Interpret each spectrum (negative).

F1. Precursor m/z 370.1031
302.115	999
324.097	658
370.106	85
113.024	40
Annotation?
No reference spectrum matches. Tentative formulas, best first: C16H18F2N3O3S-, score 0.71; C18H16N3O6-, score 0.18. Precursor loses CH2O2 to 324.097. Energy setting: 15.

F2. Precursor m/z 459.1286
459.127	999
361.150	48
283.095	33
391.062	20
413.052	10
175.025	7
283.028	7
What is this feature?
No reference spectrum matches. No confident formula. Precursor loses C5H8 to 391.062, H3PO4 to 361.150, C6H8O6 to 283.095. Energy setting: 10.

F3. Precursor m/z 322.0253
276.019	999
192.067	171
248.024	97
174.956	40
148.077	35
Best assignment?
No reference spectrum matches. Tentative formulas, best first: C11H14ClNO6P-, score 0.25; C12H14Cl2NO5-, score 0.19. Precursor loses CH2O2 to 276.019. Energy setting: 25.

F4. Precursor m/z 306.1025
306.102	999	C12H20NO6S- (precursor)
238.109	55	C12H16NO4-
260.932	16
175.960	12
124.007	12	C2H6NO3S-
174.956	12
278.943	7
177.095	6	C8H17O2S-
214.926	6
Which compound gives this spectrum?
C12H20NO6S-; most likely C12H21NO6S as [M-H]-. No structure assigned. This scan alone may not settle the call. Energy setting: 20.

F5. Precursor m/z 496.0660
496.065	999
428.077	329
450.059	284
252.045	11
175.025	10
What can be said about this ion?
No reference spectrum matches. Tentative formulas, best first: C21H19ClNO11-, score 0.17. Precursor loses CH2O2 to 450.059. Energy setting: 10.

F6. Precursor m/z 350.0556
350.055	999	C12H16NO9S- (precursor)
230.012	108	C8H8NO5S-
231.016	7
175.024	6	C6H7O6-
Identity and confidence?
Best ion formula, uncertain: C12H16NO9S-. Energy setting: 10.

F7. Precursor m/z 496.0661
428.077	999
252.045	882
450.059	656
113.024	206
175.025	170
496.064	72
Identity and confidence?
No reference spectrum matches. Tentative formulas, best first: C21H19ClNO11-, score 0.13. Precursor loses CH2O2 to 450.059. Fragments with one fitting formula: 113.024 C5H5O3-. Energy setting: 20.

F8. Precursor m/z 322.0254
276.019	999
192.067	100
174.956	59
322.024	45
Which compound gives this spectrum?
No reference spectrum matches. Tentative formulas, best first: C11H14ClNO6P-, score 0.21; C12H14Cl2NO5-, score 0.17. Precursor loses CH2O2 to 276.019. Energy setting: 20.

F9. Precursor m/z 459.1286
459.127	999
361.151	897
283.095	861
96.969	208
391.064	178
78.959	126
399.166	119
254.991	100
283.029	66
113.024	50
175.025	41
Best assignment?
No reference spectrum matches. Tentative formulas, best first: C17H24N4O9P-, score 0.21. Precursor loses C5H8 to 391.064, H3PO4 to 361.151, C6H8O6 to 283.095. Fragments with one fitting formula: 113.024 C5H5O3-. Energy setting: 20.

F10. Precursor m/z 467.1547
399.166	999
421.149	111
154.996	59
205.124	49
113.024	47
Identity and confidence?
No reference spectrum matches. Tentative formulas, best first: C26H27O6S-, score 0.40. Precursor loses CH2O2 to 421.149. Energy setting: 25.

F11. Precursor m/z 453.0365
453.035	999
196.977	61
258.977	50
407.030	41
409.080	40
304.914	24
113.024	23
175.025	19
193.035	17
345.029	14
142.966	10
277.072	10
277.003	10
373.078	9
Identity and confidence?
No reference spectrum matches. No confident formula. Precursor loses CH2O2 to 407.030, SO3 to 373.078, C6H8O6 to 277.003. Fragments with one fitting formula: 113.024 C5H5O3-. Energy setting: 15.

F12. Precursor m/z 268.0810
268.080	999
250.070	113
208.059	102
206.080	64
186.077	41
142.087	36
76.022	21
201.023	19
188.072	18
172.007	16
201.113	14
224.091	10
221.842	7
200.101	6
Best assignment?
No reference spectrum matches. No confident formula. Precursor loses H2O to 250.070, C2H4O2 to 208.059. Energy setting: 15.

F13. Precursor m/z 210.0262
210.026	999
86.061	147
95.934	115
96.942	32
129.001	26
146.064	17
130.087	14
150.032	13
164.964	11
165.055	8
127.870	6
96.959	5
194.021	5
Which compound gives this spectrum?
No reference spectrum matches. Tentative formulas, best first: C6H12NO3S2-, score 0.77. Top candidate: [M-H]- of C6H13NO3S2. Assuming C6H12NO3S2-: fragment formulas: 146.064 C6H12NOS-, 130.087 C6H12NO2-, 129.001 C5H5O2S-, 96.942 HO2S2-, 86.061 C4H8NO-. Energy setting: 20.

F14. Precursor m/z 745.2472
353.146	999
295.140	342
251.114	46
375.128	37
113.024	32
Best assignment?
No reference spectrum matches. Tentative formulas, best first: C29H45O22-, score 0.15; C35H41N2O16-, score 0.08. Energy setting: 30.

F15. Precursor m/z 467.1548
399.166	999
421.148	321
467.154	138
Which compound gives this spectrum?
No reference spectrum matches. Tentative formulas, best first: C26H27O6S-, score 0.58. Precursor loses CH2O2 to 421.148. Energy setting: 15.

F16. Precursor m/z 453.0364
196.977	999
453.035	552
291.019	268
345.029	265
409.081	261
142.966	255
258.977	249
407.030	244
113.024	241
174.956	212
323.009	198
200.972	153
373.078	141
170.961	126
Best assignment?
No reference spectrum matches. Tentative formulas, best first: C15H19O12P2-, score 0.35. Precursor loses CH2O2 to 407.030, SO3 to 373.078. Fragments with one fitting formula: 113.024 C5H5O3-. Energy setting: 25.

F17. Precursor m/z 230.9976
230.997	999	C8H7O6S- (precursor)
151.040	976	C8H7O3-
184.950	92
110.976	33
Identity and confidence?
C8H7O6S-; most likely C8H8O6S as [M-H]-. No structure assigned. Energy setting: 15.

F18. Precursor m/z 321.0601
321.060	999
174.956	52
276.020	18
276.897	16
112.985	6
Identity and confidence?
Likely inorganic or metal-containing ion. Energy setting: 10.

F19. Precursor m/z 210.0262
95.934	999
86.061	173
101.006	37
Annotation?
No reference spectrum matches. Tentative formulas, best first: C6H12NO3S2-, score 0.74. Top candidate: [M-H]- of C6H13NO3S2. Energy setting: 50.

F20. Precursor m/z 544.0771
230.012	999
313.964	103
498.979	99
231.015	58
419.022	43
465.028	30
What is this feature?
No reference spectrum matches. Tentative formulas, best first: C21H22NO14S-, score 0.63. Top candidate: [M-H]- of C21H23NO14S. Assuming C21H22NO14S-: fragments: 419.022 C18H11O12-, 313.964 C6H4NO14-, 230.012 C8H8NO5S-. Energy setting: 20.

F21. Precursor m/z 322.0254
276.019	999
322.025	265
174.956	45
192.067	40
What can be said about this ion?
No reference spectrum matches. Tentative formulas, best first: C11H14ClNO6P-, score 0.18; C12H14Cl2NO5-, score 0.15. Precursor loses CH2O2 to 276.019. Energy setting: 15.

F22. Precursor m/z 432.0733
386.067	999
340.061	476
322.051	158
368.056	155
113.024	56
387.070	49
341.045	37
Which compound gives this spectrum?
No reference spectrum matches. Tentative formulas, best first: C23H14NO8-, score 0.78; C21H16F2NO5S-, score 0.20. Assuming C23H14NO8-: main product ions: 386.067 C22H12NO6-, 113.024 C5H5O3-. Precursor loses CH2O2 to 386.067, CH2O2 + H2O to 368.056. Energy setting: 25.

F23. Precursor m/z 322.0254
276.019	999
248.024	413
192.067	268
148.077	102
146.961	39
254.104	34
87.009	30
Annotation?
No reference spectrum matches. Tentative formulas, best first: C11H14ClNO6P-, score 0.19. Precursor loses CH2O2 to 276.019, C2H2O3 to 248.024. Energy setting: 30.

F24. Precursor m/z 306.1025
306.102	999	C12H20NO6S- (precursor)
124.007	202	C2H6NO3S-
238.109	30	C12H16NO4-
288.091	27	C12H18NO5S-
144.945	25
214.927	19
106.981	16	C2H3O3S-
146.961	12
79.957	12
96.960	12	HO4S-
174.956	10
262.111	10	C11H20NO4S-
175.959	9
74.024	7
What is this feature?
C12H20NO6S-; most likely C12H21NO6S as [M-H]-. No structure assigned. Energy setting: 30.

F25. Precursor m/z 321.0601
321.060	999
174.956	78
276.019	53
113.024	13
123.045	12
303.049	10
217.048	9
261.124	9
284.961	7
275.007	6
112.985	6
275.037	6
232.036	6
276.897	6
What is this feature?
Likely inorganic or metal-containing ion. Energy setting: 15.

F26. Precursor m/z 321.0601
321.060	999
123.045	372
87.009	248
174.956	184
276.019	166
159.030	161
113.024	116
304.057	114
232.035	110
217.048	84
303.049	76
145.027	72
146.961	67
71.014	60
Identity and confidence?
Likely inorganic or metal-containing ion. This scan alone may not settle the call. Energy setting: 25.

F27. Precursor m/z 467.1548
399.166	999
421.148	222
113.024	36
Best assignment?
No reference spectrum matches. Tentative formulas, best first: C26H27O6S-, score 0.53. Precursor loses CH2O2 to 421.148. Energy setting: 20.

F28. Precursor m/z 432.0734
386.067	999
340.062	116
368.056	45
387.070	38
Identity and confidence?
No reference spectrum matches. Tentative formulas, best first: C21H16F2NO5S-, score 0.08. Precursor loses CH2O2 to 386.067. Energy setting: 20.

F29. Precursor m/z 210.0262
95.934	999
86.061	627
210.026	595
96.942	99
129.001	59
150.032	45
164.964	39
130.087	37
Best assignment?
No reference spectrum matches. Tentative formulas, best first: C6H12NO3S2-, score 0.78. Top candidate: [M-H]- of C6H13NO3S2. Assuming C6H12NO3S2-: peaks explained: 129.001 C5H5O2S-, 96.942 HO2S2-, 86.061 C4H8NO-. Energy setting: 30.

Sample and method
Source given for the study: Homo sapiens
Dataset: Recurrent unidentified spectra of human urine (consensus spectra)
